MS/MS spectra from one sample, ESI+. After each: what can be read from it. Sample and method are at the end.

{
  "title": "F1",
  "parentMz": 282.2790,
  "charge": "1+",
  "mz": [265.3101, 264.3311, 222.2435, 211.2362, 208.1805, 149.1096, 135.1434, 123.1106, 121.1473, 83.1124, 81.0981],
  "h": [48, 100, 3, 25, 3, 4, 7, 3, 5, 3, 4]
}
Tentative composition C18H36NO+. Much of the strong signal is not assigned to this ion. It comes off at 19.2 min.

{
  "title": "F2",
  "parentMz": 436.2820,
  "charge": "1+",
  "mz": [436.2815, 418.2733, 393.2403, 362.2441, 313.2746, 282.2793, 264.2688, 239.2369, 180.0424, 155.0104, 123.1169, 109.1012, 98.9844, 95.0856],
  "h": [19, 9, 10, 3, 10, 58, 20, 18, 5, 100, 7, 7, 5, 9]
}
Tentatively the lipid LPE O-16:2 (C21H42NO6P, [M+H]+). It comes off at 19.3 min.
Fragment ions: m/z 95.0856 C7H11+; m/z 98.9844 H4O4P+; m/z 109.1012 C8H13+; m/z 123.1169 C9H15+; m/z 155.0104 C3H8O5P+; m/z 180.0424 C5H11NO4P+; m/z 239.2369 C16H31O+; m/z 264.2688 C18H34N+; m/z 282.2793 C18H36NO+; m/z 313.2746 C19H37O3+; m/z 393.2403 C19H38O6P+ (C2H5N lost); m/z 418.2733 C21H41NO5P+ (H2O lost); m/z 436.2815 C21H43NO6P+ precursor

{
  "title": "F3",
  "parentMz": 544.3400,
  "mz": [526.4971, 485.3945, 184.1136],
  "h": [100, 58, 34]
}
Tentative composition C28H51NO7P+. This scan alone may not settle the call. Much of the strong signal is not assigned to this ion. It comes off at 19.3 min.

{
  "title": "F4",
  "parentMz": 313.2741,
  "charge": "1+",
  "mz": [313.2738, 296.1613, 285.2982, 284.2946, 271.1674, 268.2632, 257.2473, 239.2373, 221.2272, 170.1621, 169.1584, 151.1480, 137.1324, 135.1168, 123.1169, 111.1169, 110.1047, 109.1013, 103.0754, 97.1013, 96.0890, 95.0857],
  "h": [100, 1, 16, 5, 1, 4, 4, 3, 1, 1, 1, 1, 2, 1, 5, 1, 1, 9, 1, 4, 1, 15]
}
Composition C19H37O3+; not identified further. It comes off at 19.3 min.
Fragment ions: m/z 95.0857 C7H11+; m/z 97.1013 C7H13+; m/z 103.0754 C5H11O2+; m/z 109.1013 C8H13+; m/z 111.1169 C8H15+; m/z 123.1169 C9H15+; m/z 137.1324 C10H17+; m/z 151.1480 C11H19+; m/z 169.1584 C11H21O+; m/z 221.2272 C16H29+ (C3H8O3 lost); m/z 239.2373 C16H31O+ (C3H6O2 lost); m/z 257.2473 C16H33O2+ (C3H4O lost); m/z 313.2738 C19H37O3+ precursor

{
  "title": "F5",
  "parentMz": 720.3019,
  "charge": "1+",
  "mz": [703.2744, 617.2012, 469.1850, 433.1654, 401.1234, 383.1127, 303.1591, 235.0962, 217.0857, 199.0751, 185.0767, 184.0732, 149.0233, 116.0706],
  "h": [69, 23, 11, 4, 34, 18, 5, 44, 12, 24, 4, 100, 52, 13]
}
Losses from the precursor: NH3 to 703.2744. Low-mass fragments fit 116.0706 C5H10NO2+. Tentative formulas, best first: C39H46NO12+ (score 0.34, explains 96%). It comes off at 19.4 min.

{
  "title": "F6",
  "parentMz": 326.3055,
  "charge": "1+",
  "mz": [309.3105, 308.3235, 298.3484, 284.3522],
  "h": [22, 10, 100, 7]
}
Tentative composition C20H40NO2+. This scan alone may not settle the call. Much of the strong signal is not assigned to this ion. It comes off at 19.4 min.

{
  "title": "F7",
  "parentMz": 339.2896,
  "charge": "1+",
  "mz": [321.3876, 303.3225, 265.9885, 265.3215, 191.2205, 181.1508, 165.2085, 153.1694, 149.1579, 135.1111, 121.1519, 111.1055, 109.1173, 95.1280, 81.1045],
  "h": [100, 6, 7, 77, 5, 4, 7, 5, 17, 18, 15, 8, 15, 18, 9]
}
Composition C21H39O3+; not identified further. This scan alone may not settle the call. Much of the strong signal is not assigned to this ion. It comes off at 19.5 min.

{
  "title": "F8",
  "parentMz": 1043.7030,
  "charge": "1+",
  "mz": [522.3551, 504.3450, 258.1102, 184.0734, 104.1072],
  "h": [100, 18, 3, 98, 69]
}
Composition C52H105N2O14P2+; not identified further. Likely class: Glycerophospholipids. It comes off at 19.7 min.
Fragment ions: m/z 104.1072 C5H14NO+; m/z 184.0734 C5H15NO4P+

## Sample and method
Source: Mus musculus; MERS coronavirus
Acquired on: LTQ Orbitrap Velos
This injection: material: lung; dose: 5x10^6 pfu; strain: C57BL/6J-hDPP4; treatment: icMERS-CoV MA1 infection, 5x10^6 pfu; method: lipidomics LC-MS/MS positive mode, LTQ Orbitrap Velos, HSS T3; time: day 7
Dataset: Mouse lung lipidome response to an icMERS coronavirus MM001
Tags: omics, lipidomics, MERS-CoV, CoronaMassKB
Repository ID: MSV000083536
